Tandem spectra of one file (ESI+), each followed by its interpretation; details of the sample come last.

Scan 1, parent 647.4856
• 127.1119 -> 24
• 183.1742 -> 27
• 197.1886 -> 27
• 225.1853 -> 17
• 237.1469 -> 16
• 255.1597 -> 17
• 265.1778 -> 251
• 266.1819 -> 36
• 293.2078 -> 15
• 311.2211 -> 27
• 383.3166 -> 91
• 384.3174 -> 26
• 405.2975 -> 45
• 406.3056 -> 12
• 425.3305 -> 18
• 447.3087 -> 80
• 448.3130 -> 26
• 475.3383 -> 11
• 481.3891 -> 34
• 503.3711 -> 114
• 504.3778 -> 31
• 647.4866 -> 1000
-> Tentative composition C37H68NaO7+. RT 688 s.
Fragment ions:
- 647.4866 C37H68NaO7+ (precursor)
- 503.3711 C29H52NaO5+ (C8H16O2 lost)
- 481.3891 C29H53O5+ (C8H15NaO2 lost)
- 475.3383 C27H48NaO5+ (C10H20O2 lost)
- 447.3087 C25H44NaO5+
- 405.2975 C23H42NaO4+
- 383.3166 C23H43O4+
- 311.2211 C18H31O4+
- 293.2078 C16H30NaO3+
- 265.1778 C14H26NaO3+
- 255.1597 C14H23O4+
- 237.1469 C12H22NaO3+
- 225.1853 C14H25O2+
- 183.1742 C12H23O+
- 127.1119 C8H15O+

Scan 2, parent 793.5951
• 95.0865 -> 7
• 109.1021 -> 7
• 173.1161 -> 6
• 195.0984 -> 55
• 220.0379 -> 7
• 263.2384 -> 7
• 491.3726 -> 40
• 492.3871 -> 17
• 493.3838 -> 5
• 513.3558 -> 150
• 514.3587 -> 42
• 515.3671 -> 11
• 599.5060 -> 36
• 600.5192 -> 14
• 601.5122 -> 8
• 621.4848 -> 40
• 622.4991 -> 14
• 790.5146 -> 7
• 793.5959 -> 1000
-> Ion C48H82NaO7+, likely [M+Na]+ of C48H82O7; structure open. (p = 0.79). RT 748 s.
Fragment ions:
- 793.5959 C48H82NaO7+ (precursor)
- 621.4848 C39H66NaO4+ (C9H16O3 lost)
- 599.5060 C39H67O4+ (C9H15NaO3 lost)
- 263.2384 C18H31O+
- 195.0984 C9H16NaO3+
- 109.1021 C8H13+
- 95.0865 C7H11+

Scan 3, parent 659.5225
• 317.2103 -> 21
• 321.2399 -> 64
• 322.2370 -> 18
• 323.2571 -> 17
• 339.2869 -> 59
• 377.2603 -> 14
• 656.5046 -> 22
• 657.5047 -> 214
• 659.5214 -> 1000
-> Composition C39H72NaO6+; not identified further. RT 684 s.

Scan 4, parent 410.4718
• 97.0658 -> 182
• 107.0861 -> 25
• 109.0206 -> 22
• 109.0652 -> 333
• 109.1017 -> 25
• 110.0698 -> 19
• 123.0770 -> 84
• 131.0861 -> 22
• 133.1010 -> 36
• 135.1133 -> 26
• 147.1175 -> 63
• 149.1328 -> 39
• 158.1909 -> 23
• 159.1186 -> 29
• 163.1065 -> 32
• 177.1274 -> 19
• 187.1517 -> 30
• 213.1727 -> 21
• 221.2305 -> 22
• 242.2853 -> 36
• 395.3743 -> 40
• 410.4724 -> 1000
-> Fragments with one fitting formula: 158.1909 C10H24N+, 149.1328 C11H17+, 147.1175 C11H15+, 135.1133 C5H15N2O2+, 133.1010 C10H13+, 131.0861 C10H11+, 109.1017 C8H13+, 109.0652 C7H9O+, 107.0861 C8H11+. No confident formula. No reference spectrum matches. RT 679 s.

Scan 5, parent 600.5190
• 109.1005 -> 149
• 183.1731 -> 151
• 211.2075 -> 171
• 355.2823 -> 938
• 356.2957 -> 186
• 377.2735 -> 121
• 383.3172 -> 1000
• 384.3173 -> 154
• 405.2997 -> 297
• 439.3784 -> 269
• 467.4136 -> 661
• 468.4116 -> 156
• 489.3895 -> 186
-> Composition C35H70NO6+; not identified further. RT 743 s.

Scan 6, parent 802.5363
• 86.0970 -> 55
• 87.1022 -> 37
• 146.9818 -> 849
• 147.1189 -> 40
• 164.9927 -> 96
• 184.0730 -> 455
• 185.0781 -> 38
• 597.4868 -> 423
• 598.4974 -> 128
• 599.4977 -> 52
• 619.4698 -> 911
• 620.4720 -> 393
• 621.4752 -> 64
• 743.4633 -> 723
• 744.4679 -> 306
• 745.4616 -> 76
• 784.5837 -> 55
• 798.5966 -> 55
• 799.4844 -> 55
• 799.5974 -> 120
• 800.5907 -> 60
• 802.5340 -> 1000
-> Ion C44H78NNaO8P+, likely [M+Na]+ of C44H78NO8P; structure open. Likely class: Glycerophospholipids. (p = 0.89). RT 677 s.
Fragment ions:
- 802.5340 C44H78NNaO8P+ (precursor)
- 743.4633 C41H69NaO8P+ (C3H9N lost)
- 164.9927 C2H7NaO5P+
- 146.9818 C2H5NaO4P+
- 86.0970 C5H12N+

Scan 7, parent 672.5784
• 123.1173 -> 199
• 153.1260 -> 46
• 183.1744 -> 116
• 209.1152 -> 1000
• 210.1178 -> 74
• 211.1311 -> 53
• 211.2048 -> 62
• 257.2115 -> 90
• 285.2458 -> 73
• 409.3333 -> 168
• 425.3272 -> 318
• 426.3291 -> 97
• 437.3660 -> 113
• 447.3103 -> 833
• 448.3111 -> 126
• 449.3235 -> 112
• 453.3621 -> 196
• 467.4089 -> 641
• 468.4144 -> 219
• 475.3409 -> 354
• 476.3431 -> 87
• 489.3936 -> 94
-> Tentative composition C39H78NO7+. Another ion of the same compound would help confirm this. RT 715 s.

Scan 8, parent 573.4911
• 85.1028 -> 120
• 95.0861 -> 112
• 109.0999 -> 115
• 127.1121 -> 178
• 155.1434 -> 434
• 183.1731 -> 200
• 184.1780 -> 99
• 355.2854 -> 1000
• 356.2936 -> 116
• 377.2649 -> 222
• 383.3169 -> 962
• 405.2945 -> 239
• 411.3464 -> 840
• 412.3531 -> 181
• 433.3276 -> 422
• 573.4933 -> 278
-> Tentative composition C33H66NO6+. RT 699 s.

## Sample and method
Source given for the study: food metagenome
Acquired on: maXis
Study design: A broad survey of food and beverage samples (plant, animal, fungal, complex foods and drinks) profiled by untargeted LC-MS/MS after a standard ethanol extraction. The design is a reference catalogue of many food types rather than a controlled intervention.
Material: Beans_dry_cooked_NS_as_to_type_and_as_to_fat_added_in_cooking
Setting: solid material, frozen
Extract: ethanol-water (19:1)
Method: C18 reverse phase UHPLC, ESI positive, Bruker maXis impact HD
Food category: food_source_plant
Dataset: GFOP - Food - Beverage - Data set 1
